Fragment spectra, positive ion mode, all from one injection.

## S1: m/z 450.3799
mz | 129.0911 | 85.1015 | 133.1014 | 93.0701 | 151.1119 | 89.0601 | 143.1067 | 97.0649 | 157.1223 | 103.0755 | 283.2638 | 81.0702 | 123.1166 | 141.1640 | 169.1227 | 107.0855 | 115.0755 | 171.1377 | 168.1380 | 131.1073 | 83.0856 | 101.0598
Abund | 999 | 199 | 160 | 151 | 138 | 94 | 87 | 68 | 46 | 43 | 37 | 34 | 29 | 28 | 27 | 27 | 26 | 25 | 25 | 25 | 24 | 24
annotation | C7H13O2+ | C6H13+ | C10H13+ | C7H9+ | C10H15O+ | - | C8H15O2+ | C6H9O+ | C9H17O2+ | C5H11O2+ | - | - | - | - | - | - | - | - | - | - | - | -
ID: Tentatively 2-[2-[2-(2-hydroxyethoxy)ethoxy]ethoxy]ethyl hexadecanoate, CCCCCCCCCCCCCCCC(=O)OCCOCCOCCOCCO or a related isomer (C24H48O6, [M+NH4]+). A better scan would help confirm this. Retention 11.5 min.
Possible structures for C24H48O6 [M+NH4]+ (probability): 2-[2-[2-(2-hydroxyethoxy)ethoxy]ethoxy]ethyl hexadecanoate, CCCCCCCCCCCCCCCC(=O)OCCOCCOCCOCCO 24%; other 76%

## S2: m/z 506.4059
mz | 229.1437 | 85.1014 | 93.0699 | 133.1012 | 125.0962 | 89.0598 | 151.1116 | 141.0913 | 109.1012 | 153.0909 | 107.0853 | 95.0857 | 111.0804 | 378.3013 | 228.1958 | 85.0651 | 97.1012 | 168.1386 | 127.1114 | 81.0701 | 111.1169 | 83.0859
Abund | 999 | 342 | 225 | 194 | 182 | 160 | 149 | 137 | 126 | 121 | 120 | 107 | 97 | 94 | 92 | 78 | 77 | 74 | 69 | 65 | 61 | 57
annotation | C12H21O4+ | C6H13+ | C7H9+ | C10H13+ | C8H13O+ | - | C10H15O+ | C8H13O2+ | C8H13+ | C9H13O2+ | C8H11+ | C7H11+ | C7H11O+ | - | C13H26NO2+ | C5H9O+ | C7H13+ | C10H18NO+ | C8H15O+ | C6H9+ | C8H15+ | C6H11+
ID: Likely formula C27H52O7 ([M+NH4]+, ion C27H56NO7+). Retention 11.6 min.

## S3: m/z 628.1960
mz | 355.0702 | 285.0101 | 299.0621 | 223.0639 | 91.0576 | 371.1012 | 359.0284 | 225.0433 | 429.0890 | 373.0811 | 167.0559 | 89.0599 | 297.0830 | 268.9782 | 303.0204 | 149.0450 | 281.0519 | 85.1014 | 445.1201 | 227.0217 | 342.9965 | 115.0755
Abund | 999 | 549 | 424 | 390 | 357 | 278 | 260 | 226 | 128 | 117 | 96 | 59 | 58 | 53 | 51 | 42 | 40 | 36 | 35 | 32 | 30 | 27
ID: Likely siloxane background ion. Retention 11.6 min.

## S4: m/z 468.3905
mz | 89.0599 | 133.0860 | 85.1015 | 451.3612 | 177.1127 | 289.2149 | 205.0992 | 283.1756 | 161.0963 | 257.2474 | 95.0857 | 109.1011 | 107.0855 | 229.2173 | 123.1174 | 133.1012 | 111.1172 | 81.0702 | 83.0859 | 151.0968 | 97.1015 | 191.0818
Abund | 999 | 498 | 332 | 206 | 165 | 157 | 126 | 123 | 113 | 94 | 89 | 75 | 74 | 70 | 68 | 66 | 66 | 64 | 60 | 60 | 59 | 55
annotation | - | - | C6H13+ | - | - | - | - | C12H27O7+ | C11H13O+ | C16H33O2+ | C7H11+ | C8H13+ | C8H11+ | C14H29O2+ | C9H15+ | C10H13+ | C8H15+ | C6H9+ | C6H11+ | C6H15O4+ | C7H13+ | -
ID: Tentative composition C24H54NO7+. A better scan would help confirm this. Retention 11.6 min.
Possible structures for C24H50O7 [M+NH4]+ (probability): Hexaethylene glycol monododecyl ether, CCCCCCCCCCCCOCCOCCOCCOCCOCCOCCO 12%; other 88%

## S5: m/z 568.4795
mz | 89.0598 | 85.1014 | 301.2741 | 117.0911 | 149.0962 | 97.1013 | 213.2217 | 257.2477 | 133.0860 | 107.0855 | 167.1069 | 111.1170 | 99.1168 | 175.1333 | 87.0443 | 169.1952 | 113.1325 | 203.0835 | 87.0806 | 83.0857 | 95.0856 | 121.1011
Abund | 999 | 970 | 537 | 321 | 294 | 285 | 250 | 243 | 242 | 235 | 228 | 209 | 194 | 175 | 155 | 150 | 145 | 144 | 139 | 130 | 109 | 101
annotation | - | C6H13+ | C18H37O3+ | C6H13O2+ | C10H13O+ | C7H13+ | C14H29O+ | C16H33O2+ | - | C8H11+ | C10H15O2+ | C8H15+ | C7H15+ | C9H19O3+ | C4H7O2+ | C12H25+ | C8H17+ | - | C5H11O+ | C6H11+ | C7H11+ | C9H13+
ID: Tentatively CCCCCCCCCCCCOCC(C)OCC(C)OCC(C)OCC(C)OCCOCCOCCO or a related isomer (C30H62O8, [M+NH4]+). Likely class: Organooxygen compounds. Retention 11.6 min.

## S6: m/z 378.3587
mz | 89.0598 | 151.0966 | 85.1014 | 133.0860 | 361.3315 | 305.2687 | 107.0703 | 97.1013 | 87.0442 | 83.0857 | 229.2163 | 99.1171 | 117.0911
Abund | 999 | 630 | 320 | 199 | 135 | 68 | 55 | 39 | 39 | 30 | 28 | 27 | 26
annotation | - | C6H15O4+ | C6H13+ | - | C21H45O4+ (loss of NH3) | C17H37O4+ (loss of C4H11N) | C4H11O3+ | - | - | - | - | - | -
ID: Tentatively 2-[2-(2-pentadecoxyethoxy)ethoxy]ethanol, CCCCCCCCCCCCCCCOCCOCCOCCO or a related isomer (C21H44O4, [M+NH4]+). Likely class: Organooxygen compounds. Retention 11.7 min.
Possible structures for C21H44O4 [M+NH4]+ (probability): 2-[2-(2-pentadecoxyethoxy)ethoxy]ethanol, CCCCCCCCCCCCCCCOCCOCCOCCO 65%; other 35%

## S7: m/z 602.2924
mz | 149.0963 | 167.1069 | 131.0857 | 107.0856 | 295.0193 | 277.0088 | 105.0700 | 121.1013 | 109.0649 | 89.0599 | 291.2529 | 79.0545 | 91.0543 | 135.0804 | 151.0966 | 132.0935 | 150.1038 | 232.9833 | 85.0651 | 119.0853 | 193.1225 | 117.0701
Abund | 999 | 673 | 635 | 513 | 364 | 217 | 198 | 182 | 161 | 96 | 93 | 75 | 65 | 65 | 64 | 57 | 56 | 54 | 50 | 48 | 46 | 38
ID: Small ions: 151.0966 C6H15O4+, 149.0963 C10H13O+, 135.0804 C9H11O+, 131.0857 C10H11+, 121.1013 C9H13+, 109.0649 C7H9O+, 107.0856 C8H11+, 105.0700 C8H9+, 91.0543 C7H7+, 89.0599 C4H9O2+, 85.0651 C5H9O+, 79.0545 C6H7+. Tentative formulas, best first: C27H44N3O12+ (score 0.09, explains 97%). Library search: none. Retention 11.7 min.

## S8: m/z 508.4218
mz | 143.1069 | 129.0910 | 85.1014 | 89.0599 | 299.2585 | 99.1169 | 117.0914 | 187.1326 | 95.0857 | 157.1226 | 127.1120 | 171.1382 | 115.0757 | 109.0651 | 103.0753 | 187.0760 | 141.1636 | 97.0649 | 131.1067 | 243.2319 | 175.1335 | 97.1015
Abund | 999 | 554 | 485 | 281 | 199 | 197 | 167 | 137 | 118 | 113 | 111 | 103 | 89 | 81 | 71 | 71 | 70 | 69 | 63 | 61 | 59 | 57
annotation | C8H15O2+ | C7H13O2+ | C6H13+ | - | - | C7H15+ | C6H13O2+ | C10H19O3+ | C7H11+ | C9H17O2+ | C8H15O+ | C10H19O2+ | C6H11O2+ | C7H9O+ | C5H11O2+ | - | C10H21+ | C6H9O+ | C7H15O2+ | C15H31O2+ | C9H19O3+ | C7H13+
ID: Tentative composition C27H58NO7+. Retention 11.7 min.

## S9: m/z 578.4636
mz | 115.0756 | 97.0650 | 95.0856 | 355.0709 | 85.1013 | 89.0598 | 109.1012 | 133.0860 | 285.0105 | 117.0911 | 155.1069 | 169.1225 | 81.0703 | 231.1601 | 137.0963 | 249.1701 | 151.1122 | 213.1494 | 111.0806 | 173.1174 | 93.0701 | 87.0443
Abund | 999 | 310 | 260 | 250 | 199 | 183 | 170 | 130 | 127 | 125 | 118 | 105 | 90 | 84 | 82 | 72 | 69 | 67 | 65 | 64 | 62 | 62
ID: Small ions: 173.1174 C9H17O3+, 169.1225 C10H17O2+, 155.1069 C9H15O2+, 151.1122 C10H15O+, 137.0963 C9H13O+, 133.0860 C6H13O3+, 117.0911 C6H13O2+, 115.0756 C6H11O2+, 111.0806 C7H11O+, 109.1012 C8H13+, 97.0650 C6H9O+, 95.0856 C7H11+, 93.0701 C7H9+, 89.0598 C4H9O2+, 87.0443 C4H7O2+, 85.1013 C6H13+, 81.0703 C6H9+. Commonly read as 89.0598 (polyethylene glycol unit), though other structures fit. Formula: undetermined. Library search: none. Retention 11.7 min.

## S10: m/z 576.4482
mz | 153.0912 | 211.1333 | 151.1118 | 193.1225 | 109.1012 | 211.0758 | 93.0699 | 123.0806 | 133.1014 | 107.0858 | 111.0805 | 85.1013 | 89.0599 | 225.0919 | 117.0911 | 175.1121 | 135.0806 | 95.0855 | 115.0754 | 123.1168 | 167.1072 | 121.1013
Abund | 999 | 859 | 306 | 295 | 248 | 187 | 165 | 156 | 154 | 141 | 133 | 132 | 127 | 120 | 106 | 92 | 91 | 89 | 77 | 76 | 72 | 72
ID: Tentative formulas, best first: C31H62NO8+ (score 0.83, explains 100%). Under C31H62NO8+: peaks explained: 225.0919 C15H13O2+, 211.1333 C12H19O3+, 211.0758 C14H11O2+, 193.1225 C12H17O2+, 175.1121 C12H15O+, 167.1072 C10H15O2+, 153.0912 C9H13O2+, 151.1118 C10H15O+, 135.0806 C9H11O+, 133.1014 C10H13+, 123.1168 C9H15+, 123.0806 C8H11O+, 121.1013 C9H13+, 117.0911 C6H13O2+, 115.0754 C6H11O2+, 111.0805 C7H11O+, 109.1012 C8H13+, 107.0858 C8H11+, 95.0855 C7H11+, 93.0699 C7H9+, 85.1013 C6H13+. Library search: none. Retention 11.7 min.

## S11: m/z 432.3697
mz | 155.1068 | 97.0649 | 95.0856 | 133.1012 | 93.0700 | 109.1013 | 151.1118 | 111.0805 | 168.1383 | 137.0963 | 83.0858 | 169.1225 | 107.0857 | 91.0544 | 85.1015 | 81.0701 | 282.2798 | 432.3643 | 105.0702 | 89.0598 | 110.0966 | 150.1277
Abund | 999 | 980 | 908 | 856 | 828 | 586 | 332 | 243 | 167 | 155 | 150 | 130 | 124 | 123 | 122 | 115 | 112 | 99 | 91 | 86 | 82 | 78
annotation | C9H15O2+ | C6H9O+ | C7H11+ | C10H13+ | C7H9+ | C8H13+ | C10H15O+ | C7H11O+ | C10H18NO+ | C9H13O+ | C6H11+ | C10H17O2+ | C8H11+ | C7H7+ | C6H13+ | C6H9+ | C18H36NO+ | C24H50NO5+ precursor | C8H9+ | - | C7H12N+ | C10H16N+
ID: Tentative composition C24H50NO5+. Another ion of the same compound would help confirm this. Retention 11.7 min.

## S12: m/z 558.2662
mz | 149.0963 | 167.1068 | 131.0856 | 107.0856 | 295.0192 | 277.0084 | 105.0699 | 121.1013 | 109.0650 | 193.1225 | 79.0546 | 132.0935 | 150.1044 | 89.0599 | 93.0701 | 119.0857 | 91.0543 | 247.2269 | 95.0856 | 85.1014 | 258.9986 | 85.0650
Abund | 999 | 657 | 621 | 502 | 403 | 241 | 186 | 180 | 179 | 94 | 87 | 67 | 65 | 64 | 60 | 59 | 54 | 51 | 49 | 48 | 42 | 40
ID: Small ions: 149.0963 C10H13O+, 131.0856 C10H11+, 121.1013 C9H13+, 119.0857 C9H11+, 109.0650 C7H9O+, 107.0856 C8H11+, 105.0699 C8H9+, 93.0701 C7H9+, 91.0543 C7H7+, 89.0599 C4H9O2+, 79.0546 C6H7+. Tentative formulas, best first: C25H40N3O11+ (score 0.11, explains 100%). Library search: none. Retention 11.7 min.

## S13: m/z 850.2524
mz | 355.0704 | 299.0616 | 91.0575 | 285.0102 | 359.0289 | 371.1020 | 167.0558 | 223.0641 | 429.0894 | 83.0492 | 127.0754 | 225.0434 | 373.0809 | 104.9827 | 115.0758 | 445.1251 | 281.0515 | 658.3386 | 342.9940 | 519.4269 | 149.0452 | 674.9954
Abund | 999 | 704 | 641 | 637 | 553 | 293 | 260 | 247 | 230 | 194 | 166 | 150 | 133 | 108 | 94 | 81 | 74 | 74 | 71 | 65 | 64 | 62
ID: Likely siloxane background ion. Retention 11.7 min.

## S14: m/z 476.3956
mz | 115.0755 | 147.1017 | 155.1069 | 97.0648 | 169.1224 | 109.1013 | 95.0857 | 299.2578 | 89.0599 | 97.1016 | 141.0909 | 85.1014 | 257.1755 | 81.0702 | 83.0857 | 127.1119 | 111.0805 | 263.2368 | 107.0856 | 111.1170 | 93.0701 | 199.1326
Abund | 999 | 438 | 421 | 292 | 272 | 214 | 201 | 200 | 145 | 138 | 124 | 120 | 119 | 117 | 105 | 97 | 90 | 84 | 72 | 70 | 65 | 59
annotation | C6H11O2+ | C7H15O3+ | C9H15O2+ | C6H9O+ | C10H17O2+ | C8H13+ | C7H11+ | C18H35O3+ | - | C7H13+ | C8H13O2+ | C6H13+ | C14H25O4+ | C6H9+ | C6H11+ | C8H15O+ | C7H11O+ | - | C8H11+ | C8H15+ | C7H9+ | C11H19O3+
ID: Tentative composition C26H54NO6+. Retention 11.7 min.

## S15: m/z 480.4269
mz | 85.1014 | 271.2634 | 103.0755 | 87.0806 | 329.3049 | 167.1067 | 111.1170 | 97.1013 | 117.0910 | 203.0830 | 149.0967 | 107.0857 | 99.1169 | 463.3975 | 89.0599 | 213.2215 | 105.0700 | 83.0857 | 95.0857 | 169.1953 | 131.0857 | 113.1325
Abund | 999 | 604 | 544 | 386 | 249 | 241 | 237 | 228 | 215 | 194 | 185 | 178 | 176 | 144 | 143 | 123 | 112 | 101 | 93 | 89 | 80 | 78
annotation | C6H13+ | - | C5H11O2+ | C5H11O+ | - | C10H15O2+ | C8H15+ | C7H13+ | C6H13O2+ | - | C10H13O+ | C8H11+ | C7H15+ | - | - | C14H29O+ | C8H9+ | C6H11+ | C7H11+ | C12H25+ | C10H11+ | C8H17+
ID: Likely formula C26H54O6 ([M+NH4]+, ion C26H58NO6+). Likely class: Organooxygen compounds. Retention 11.8 min.
Possible structures for C26H54O6 [M+NH4]+ (probability): CCCCCCCCCCCCOCCOCC(C)OCC(C)OCC(C)OCC(C)O (in silico) 10%; other 90%

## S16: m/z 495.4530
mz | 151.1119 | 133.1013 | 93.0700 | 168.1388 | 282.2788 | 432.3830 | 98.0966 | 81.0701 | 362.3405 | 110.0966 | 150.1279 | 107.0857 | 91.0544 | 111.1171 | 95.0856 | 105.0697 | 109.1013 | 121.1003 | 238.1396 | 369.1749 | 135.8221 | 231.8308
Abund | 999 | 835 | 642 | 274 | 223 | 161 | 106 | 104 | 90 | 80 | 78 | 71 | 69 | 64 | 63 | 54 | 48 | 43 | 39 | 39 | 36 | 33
annotation | C10H15O+ | C10H13+ | C7H9+ | C10H18NO+ | C18H36NO+ | C28H50NO2+ (loss of C2H9NO) | C6H12N+ | C6H9+ | C24H44NO+ | C7H12N+ | C10H16N+ | C8H11+ | C7H7+ | C8H15+ | C7H11+ | C8H9+ | C8H13+ | C9H13+ | - | - | - | -
ID: Tentative composition C30H59N2O3+. Another ion of the same compound would help confirm this. Retention 11.8 min.

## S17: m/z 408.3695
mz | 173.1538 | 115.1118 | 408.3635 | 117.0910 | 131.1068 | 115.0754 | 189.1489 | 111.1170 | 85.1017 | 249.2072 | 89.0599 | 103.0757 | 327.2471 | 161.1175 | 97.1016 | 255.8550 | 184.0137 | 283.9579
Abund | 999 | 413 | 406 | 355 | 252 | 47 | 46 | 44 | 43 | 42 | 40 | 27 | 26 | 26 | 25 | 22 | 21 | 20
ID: Small ions: 173.1538 C10H21O2+, 131.1068 C7H15O2+, 117.0910 C6H13O2+, 115.1118 C7H15O+. Formula: undetermined. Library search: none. Retention 11.8 min.

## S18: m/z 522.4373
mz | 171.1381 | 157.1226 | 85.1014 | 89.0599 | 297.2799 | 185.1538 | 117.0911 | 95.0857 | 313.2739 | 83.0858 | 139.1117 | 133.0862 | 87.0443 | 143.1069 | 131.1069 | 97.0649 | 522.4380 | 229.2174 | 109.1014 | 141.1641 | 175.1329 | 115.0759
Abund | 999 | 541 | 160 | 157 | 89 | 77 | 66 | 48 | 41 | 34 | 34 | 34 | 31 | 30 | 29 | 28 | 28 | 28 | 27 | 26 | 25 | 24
annotation | C10H19O2+ | C9H17O2+ | C6H13+ | - | - | C11H21O2+ | C6H13O2+ | C7H11+ | - | - | - | - | - | - | - | - | C28H60NO7+ precursor | - | - | - | - | -
ID: Likely formula C28H56O7 ([M+NH4]+, ion C28H60NO7+). A better scan would help confirm this. Retention 11.8 min.

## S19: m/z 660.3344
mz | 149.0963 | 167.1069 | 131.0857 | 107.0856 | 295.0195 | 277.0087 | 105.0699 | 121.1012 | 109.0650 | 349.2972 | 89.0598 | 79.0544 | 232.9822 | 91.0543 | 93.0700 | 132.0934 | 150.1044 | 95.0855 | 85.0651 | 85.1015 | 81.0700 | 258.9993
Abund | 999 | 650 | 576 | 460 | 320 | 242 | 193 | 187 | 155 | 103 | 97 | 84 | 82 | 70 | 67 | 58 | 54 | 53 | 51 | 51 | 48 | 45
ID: Small ions: 149.0963 C10H13O+, 131.0857 C10H11+, 121.1012 C9H13+, 109.0650 C7H9O+, 107.0856 C8H11+, 105.0699 C8H9+, 95.0855 C7H11+, 93.0700 C7H9+, 91.0543 C7H7+, 89.0598 C4H9O2+, 85.1015 C6H13+, 85.0651 C5H9O+, 79.0544 C6H7+. Tentative formulas, best first: C26H56NNaO14P+ (score 0.08, explains 100%). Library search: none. Retention 11.8 min.

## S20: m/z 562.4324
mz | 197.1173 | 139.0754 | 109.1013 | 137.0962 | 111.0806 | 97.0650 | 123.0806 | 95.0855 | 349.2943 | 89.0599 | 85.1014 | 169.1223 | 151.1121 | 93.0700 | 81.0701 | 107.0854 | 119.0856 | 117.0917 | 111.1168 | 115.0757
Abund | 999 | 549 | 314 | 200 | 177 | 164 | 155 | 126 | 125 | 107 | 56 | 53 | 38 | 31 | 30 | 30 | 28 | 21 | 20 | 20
annotation | C11H17O3+ | C8H11O2+ | C8H13+ | C9H13O+ | C7H11O+ | C6H9O+ | C8H11O+ | C7H11+ | C19H41O5+ | - | C6H13+ | C10H17O2+ | - | - | - | - | - | - | - | -
ID: Tentative composition C30H60NO8+. Retention 11.9 min.

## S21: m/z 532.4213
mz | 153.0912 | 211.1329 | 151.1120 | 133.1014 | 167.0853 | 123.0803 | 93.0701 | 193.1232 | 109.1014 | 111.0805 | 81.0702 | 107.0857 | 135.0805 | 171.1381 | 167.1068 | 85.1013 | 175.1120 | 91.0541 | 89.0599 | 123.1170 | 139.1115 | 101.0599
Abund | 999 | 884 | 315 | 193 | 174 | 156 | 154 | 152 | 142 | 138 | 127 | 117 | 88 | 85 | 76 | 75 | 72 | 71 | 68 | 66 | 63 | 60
annotation | C9H13O2+ | C12H19O3+ | C10H15O+ | C10H13+ | C13H11+ | C8H11O+ | C7H9+ | C12H17O2+ | C8H13+ | C7H11O+ | C6H9+ | C8H11+ | C9H11O+ | C10H19O2+ | C10H15O2+ | C6H13+ | C12H15O+ | C7H7+ | - | C9H15+ | C9H15O+ | C5H9O2+
ID: Likely formula C29H54O7 ([M+NH4]+, ion C29H58NO7+). Retention 11.9 min.

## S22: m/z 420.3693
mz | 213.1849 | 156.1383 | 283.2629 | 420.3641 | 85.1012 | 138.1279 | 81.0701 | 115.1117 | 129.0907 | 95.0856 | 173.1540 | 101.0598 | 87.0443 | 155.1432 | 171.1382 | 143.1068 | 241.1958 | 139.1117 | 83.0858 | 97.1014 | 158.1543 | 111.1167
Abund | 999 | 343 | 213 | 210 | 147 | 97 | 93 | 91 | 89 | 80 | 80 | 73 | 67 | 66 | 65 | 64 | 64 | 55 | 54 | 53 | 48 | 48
annotation | C13H25O2+ | C9H18NO+ | - | C23H50NO5+ precursor | C6H13+ | - | C6H9+ | C7H15O+ | C7H13O2+ | C7H11+ | C10H21O2+ | C5H9O2+ | C4H7O2+ | C10H19O+ | C10H19O2+ | C8H15O2+ | - | C9H15O+ | C6H11+ | C7H13+ | C9H20NO+ | C8H15+
ID: Tentative composition C23H50NO5+. Retention 11.9 min.

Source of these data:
Source given for the study: environmental samples
Acquired on: Q Exactive
Preparation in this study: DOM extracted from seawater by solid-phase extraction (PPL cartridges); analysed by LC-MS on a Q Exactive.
Run details: method: Q Exactive LC-MS; extract: solid-phase extraction (PPL); setting: coral reef; material: coral reef seawater dissolved organic matter
Title: DOM - Curacao Coral Reef
